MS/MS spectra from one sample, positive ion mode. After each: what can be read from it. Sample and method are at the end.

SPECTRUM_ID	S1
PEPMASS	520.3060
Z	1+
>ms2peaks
520.3058=100% = C27H47NNaO5S+ precursor
510.5960=6%
482.3813=6%
456.3094=18% = C26H43NNaO4+ (CH4OS lost)
220.9070=6%
161.9438=5%
89.0294=5%
END
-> Tentative composition C27H47NNaO5S+. This scan alone may not settle the call. Retention 4.4 min.

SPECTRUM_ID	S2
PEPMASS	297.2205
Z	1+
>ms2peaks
297.2217=100% = C21H29O+ precursor
279.2107=29% = C21H27+ (H2O lost)
255.1725=6%
253.1953=10% = C19H25+ (C2H4O lost)
251.1793=6% = C19H23+ (C2H6O lost)
250.9396=26%
239.1795=6% = C18H23+ (C3H6O lost)
232.9286=45%
204.9336=11%
197.1324=10% = C15H17+ (C6H12O lost)
171.1161=8% = C13H15+ (C8H14O lost)
169.1018=6% = C13H13+ (C8H16O lost)
147.8971=5%
145.1014=7% = C11H13+ (C10H16O lost)
143.0855=8% = C11H11+ (C10H18O lost)
131.0855=7% = C10H11+ (C11H18O lost)
121.1016=7% = C9H13+ (C12H16O lost)
118.0614=5%
107.0852=8% = C8H11+ (C13H18O lost)
105.0702=7% = C8H9+ (C13H20O lost)
93.0699=5% = C7H9+
71.0181=6%
66.9303=4%
END
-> Composition C21H29O+; not identified further. This scan alone may not settle the call. Retention 4.3 min.
Possible structures (probability): 16-Dehydropregnenolone, CC(=O)C1=CCC2C3CC=C4CC(O)CCC4(C)C3CCC12C as [M+H-H2O]+, p=0.11; CC(=O)C1=CCC2C3=CC=C4CCCCC4(C)C3CCC12C as [M+H]+, p=0.08; CC(O)C1CCC2C3C(=O)C=C4CC(O)CCC4(C)C3CCC12C as [M+H-2H2O]+, p=0.03; not listed, p=0.78

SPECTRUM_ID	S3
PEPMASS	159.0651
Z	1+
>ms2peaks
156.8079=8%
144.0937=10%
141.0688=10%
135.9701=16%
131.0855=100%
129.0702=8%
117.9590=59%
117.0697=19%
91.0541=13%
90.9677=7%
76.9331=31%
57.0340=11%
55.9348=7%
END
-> Tentative composition C7H11O4+. This scan alone may not settle the call. Retention 4.2 min.

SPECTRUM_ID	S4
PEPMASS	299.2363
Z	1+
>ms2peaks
299.2358=100% = C21H31O+ precursor
281.2251=53%
175.1478=8% = C13H19+ (C8H12O lost)
171.1166=8% = C13H15+ (C8H16O lost)
159.1167=12% = C12H15+ (C9H16O lost)
147.1166=15% = C11H15+ (C10H16O lost)
145.1007=7% = C11H13+ (C10H18O lost)
139.9502=6%
135.1167=10% = C10H15+ (C11H16O lost)
133.1010=7% = C10H13+ (C11H18O lost)
133.0647=7% = C9H9O+ (C12H22 lost)
121.1012=9% = C9H13+ (C12H18O lost)
119.0853=8% = C9H11+ (C12H20O lost)
107.0492=16% = C7H7O+ (C14H24 lost)
105.0695=7% = C8H9+ (C13H22O lost)
95.0853=14% = C7H11+
88.8807=6%
81.0701=9% = C6H9+
56.0633=5%
END
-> Composition C21H31O+; not identified further. Retention 4.2 min.
Possible structures (probability): 5beta-pregnan-3,20-dione, CC(=O)C1CCC2C3CCC4CC(=O)CCC4(C)C3CCC12C as [M+H-H2O]+, p=0.14; C=CC1CCC2(C)C(=CCC3C4CCC(=O)C4(C)CCC32)C1 as [M+H]+, p=0.06; C=C1CC2C3CC=C4CC(C)CCC4(C)C3CCC2(C)C1=O as [M+H]+, p=0.04; CC12CCC3C(CCC4CCCCC43C)C1C=CC2=CC=O as [M+H]+, p=0.04; CC1=CC2=CCC3C(CCC4(C)C(C=O)CCC34)C2(C)CC1 as [M+H]+, p=0.04; not listed, p=0.68

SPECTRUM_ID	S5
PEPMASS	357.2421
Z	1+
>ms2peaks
339.2324=86% = C23H31O2+ (H2O lost)
298.9658=47%
214.1673=100%
199.1477=48% = C15H19+ (C8H14O3 lost)
159.1175=54% = C12H15+ (C11H18O3 lost)
145.1016=60% = C11H13+
121.1009=62% = C9H13+
119.0853=55% = C9H11+
106.0733=67%
93.0699=51% = C7H9+
84.0499=41%
81.0701=69% = C6H9+
67.0544=42% = C5H7+
END
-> Tentative composition C23H33O3+. Retention 4.3 min.
Possible structures (probability): CC12CCC3C(CCC4CC(O)CCC43C)C1=CCC2C1=CCOC1=O as [M+H]+, p=0.13; Digitoxigenin, CC12CCC(O)CC1CCC1C2CCC2(C)C(C3=CC(=O)OC3)CCC12O as [M+H-H2O]+, p=0.08; CC(=O)c1cc2c(o1)CC1CCC3C4CCC(O)C4(C)CCC3C1(C)C2 as [M+H]+, p=0.05; CC12CCC(O)CC1CCC1C2CCC2(C)C(C3=CCOC3=O)CCC12O as [M+H-H2O]+, p=0.05; CC12CCC(O)CC1=CCC1C2CCC2(C)C(C3=CC(=O)OC3)CCC12 as [M+H]+, p=0.04; not listed, p=0.65

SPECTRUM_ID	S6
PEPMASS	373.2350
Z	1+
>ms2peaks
373.2344=52% = C21H34NaO4+ precursor
356.2663=16%
355.2629=100%
337.2519=13%
319.2412=6%
273.1856=6% = C18H25O2+ (C3H9NaO2 lost)
247.1687=9% = C16H23O2+ (C5H11NaO2 lost)
245.1536=7% = C16H21O2+ (C5H13NaO2 lost)
241.1955=5% = C18H25+ (C3H9NaO4 lost)
227.1785=8% = C17H23+ (C4H11NaO4 lost)
227.1434=5%
213.1640=18% = C16H21+ (C5H13NaO4 lost)
211.1476=6%
199.1480=14% = C15H19+ (C6H15NaO4 lost)
185.1328=9% = C14H17+ (C7H17NaO4 lost)
183.1172=5% = C14H15+ (C7H19NaO4 lost)
173.1320=12% = C13H17+
171.1169=6% = C13H15+
161.1327=15% = C12H17+
159.1168=36% = C12H15+
157.1012=7% = C12H13+
147.1169=15% = C11H15+
145.1008=16% = C11H13+
135.1166=13% = C10H15+
133.1014=13% = C10H13+
131.0854=9% = C10H11+
121.1009=11% = C9H13+
119.0856=10% = C9H11+
109.1013=5% = C8H13+
107.0856=19% = C8H11+
105.0700=15% = C8H9+
101.0595=6% = C5H9O2+
99.0440=5% = C5H7O2+
95.0856=15% = C7H11+
93.0697=11% = C7H9+
81.0700=21% = C6H9+
END
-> Tentative composition C21H34NaO4+. Retention 4.4 min.
Possible structures for C21H34O4 [M+Na]+ (probability): Tetrahydrocorticosterone, CC12CC(O)C3C(CCC4CC(O)CCC43C)C1CCC2C(=O)CO, p=0.38; not listed, p=0.62

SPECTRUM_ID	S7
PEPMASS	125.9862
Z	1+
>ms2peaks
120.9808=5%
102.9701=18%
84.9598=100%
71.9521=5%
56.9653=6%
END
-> Likely calcium adduct ion: CaC3H4NO2+. Retention 4.4 min.

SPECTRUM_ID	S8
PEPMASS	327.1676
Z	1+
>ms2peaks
327.1677=100% = C17H24N2NaO3+ precursor
202.0837=49% = C10H13NNaO2+ (C7H11NO lost)
147.0654=4%
END
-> Tentative composition C17H24N2NaO3+. Retention 3.9 min.

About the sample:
Species: Rattus norvegicus
Instrument: Q Exactive
This injection: extract: 50% MeOH; method: C18 reverse phase, positive mode, Q Exactive; setting: site NY; material: cecum
Title: CMI - SEED - Cecum Metabolomics
Tags: rat, cecum, SEED, CMI
MassIVE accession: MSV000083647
